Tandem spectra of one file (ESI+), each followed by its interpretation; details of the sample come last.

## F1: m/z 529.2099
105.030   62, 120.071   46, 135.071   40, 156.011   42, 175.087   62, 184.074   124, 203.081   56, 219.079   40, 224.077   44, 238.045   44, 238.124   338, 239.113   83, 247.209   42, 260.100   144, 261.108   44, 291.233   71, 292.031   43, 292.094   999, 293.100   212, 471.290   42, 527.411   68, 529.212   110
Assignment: Likely Asperphenamate, O=C(NC(COC(=O)C(Cc1ccccc1)NC(=O)c1ccccc1)Cc1ccccc1)c1ccccc1 (C32H30N2O4, [M+Na]+). Likely class: Carboxylic acids and derivatives. RT 6.9 min.
Chance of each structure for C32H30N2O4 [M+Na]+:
  Asperphenamate, O=C(NC(COC(=O)C(Cc1ccccc1)NC(=O)c1ccccc1)Cc1ccccc1)c1ccccc1 0.88
  not listed 0.12
Peak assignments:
  175.087 C10H11N2O+
  219.079 C16H11O+
  238.045 C12H9NNaO3+
  238.124 C16H16NO+ (*CC(Cc1ccccc1)NC(=O)c1ccccc1)
  239.113 C13H16N2NaO+
  261.108 C13H18NaO4+
  529.212 C32H30N2NaO4+ (precursor)

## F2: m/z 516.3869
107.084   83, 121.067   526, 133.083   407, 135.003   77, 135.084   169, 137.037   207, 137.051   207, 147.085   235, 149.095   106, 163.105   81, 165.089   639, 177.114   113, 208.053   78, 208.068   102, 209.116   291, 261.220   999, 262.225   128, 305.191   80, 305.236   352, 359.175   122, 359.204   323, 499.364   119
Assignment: Likely formula C28H50O7 ([M+NH4]+, ion C28H54NO7+). A better scan would help confirm this. RT 6.7 min.
Chance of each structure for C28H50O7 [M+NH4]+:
  CCCCCCCCCCc1ccc(OCCOCCOCCOCCOCCOCCO)cc1 0.37
  CCCCCCCC(C)(C)c1ccc(OCCOCCOCCOCCOCCOCCO)cc1 (in silico) 0.05
  not listed 0.58
Peak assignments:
  107.084 C8H11+
  149.095 C10H13O+
  165.089 C10H13O2+
  209.116 C12H17O3+
  261.220 C18H29O+
  305.191 C15H29O6+
  359.204 C18H31O7+
  499.364 C28H51O7+ (NH3 lost)

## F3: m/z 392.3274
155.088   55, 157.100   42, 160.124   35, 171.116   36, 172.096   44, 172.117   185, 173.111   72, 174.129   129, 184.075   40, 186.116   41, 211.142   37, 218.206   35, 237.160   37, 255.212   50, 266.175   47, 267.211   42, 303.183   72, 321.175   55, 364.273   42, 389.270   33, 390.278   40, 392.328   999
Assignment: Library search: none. No formula scored well. By mass alone: 171.116 C13H15+, 157.100 C12H13+. RT 6.9 min.

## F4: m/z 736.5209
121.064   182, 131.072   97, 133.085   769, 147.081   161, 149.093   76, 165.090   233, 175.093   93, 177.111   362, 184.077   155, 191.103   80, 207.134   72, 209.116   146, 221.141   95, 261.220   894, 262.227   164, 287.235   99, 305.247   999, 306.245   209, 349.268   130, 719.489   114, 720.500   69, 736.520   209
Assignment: Likely formula C38H70O12 ([M+NH4]+, ion C38H74NO12+). RT 6.6 min.
Chance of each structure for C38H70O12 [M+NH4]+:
  CCCCCCCCCCc1ccc(OCCOCCOCCOCCOCCOCCOCCOCCOCCOCCOCCO)cc1 (in silico) 0.21
  not listed 0.79
Peak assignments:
  121.064 C8H9O+
  133.085 C6H13O3+
  147.081 C10H11O+
  165.090 C10H13O2+
  177.111 C8H17O4+
  209.116 C12H17O3+
  261.220 C18H29O+
  287.235 C20H31O+
  305.247 C20H33O2+
  719.489 C38H71O12+ (NH3 lost)
  736.520 C38H74NO12+ (precursor)

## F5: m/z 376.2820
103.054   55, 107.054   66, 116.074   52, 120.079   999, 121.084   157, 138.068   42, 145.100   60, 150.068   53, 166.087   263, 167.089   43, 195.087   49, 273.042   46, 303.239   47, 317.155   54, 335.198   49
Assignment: Tentatively N-Tetradecanoylphenylalanine, CCCCCCCCCCCCCC(=O)NC(Cc1ccccc1)C(=O)O or a related isomer (C23H37NO3, [M+H]+). Likely class: Carboxylic acids and derivatives. RT 6.9 min.
Chance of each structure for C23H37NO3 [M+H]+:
  N-Tetradecanoylphenylalanine, CCCCCCCCCCCCCC(=O)NC(Cc1ccccc1)C(=O)O 0.50
  not listed 0.50
Peak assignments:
  103.054 C8H7+
  120.079 C8H10N+
  145.100 C11H13+

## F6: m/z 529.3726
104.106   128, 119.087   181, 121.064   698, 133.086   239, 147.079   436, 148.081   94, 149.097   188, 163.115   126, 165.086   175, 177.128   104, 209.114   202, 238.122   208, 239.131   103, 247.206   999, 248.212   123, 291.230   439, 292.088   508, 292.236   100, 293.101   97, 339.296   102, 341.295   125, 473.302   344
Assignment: Tentative composition C29H53O8+. RT 6.6 min.
Chance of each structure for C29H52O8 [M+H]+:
  CCCCCCCCCc1ccc(OCCOCCOCCOCCOCCOCCOCCO)cc1 0.08
  CCCCCCCCCc1ccccc1OCCOCCOCCOCCOCCOCCOCCO 0.03
  not listed 0.89
Peak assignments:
  121.064 C8H9O+
  147.079 C10H11O+
  177.128 C12H17O+
  247.206 C17H27O+
  291.230 C19H31O2+

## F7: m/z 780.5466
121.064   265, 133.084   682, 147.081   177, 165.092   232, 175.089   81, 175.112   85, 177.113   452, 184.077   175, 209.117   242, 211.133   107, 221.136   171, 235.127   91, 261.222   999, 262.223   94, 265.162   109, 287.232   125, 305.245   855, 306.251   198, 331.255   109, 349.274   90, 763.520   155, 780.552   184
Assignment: Likely formula C40H74O13 ([M+NH4]+, ion C40H78NO13+). Likely class: Phenol ethers. RT 6.6 min.
Chance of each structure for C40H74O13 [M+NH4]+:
  CCCCCCCCCCc1ccc(OCCOCCOCCOCCOCCOCCOCCOCCOCCOCCOCCOCCO)cc1 (in silico) 0.21
  CCCCCCCCCc1cc(C)ccc1OCCOCCOCCOCCOCCOCCOCCOCCOCCOCCOCCOCCO 0.03
  not listed 0.76
Peak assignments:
  121.064 C8H9O+
  133.084 C6H13O3+
  147.081 C10H11O+
  165.092 C10H13O2+
  175.112 C12H15O+
  177.113 C8H17O4+
  209.117 C12H17O3+
  211.133 C12H19O3+
  221.136 C10H21O5+
  261.222 C18H29O+
  265.162 C12H25O6+
  305.245 C20H33O2+
  763.520 C40H75O13+ (NH3 lost)

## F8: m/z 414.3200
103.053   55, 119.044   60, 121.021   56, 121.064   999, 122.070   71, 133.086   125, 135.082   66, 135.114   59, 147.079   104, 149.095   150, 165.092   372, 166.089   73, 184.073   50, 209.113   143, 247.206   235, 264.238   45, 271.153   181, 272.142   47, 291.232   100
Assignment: Tentative composition C23H44NO5+. Another ion of the same compound would help confirm this. RT 6.6 min.
Peak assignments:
  103.053 C8H7+
  121.064 C8H9O+
  147.079 C10H11O+
  149.095 C10H13O+
  271.153 C14H23O5+

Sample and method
Source given for the study: animalia
Acquired on: maXis
Preparation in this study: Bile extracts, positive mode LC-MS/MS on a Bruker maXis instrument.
Method: positive mode LC-MS/MS, maXis
Material: bile
Data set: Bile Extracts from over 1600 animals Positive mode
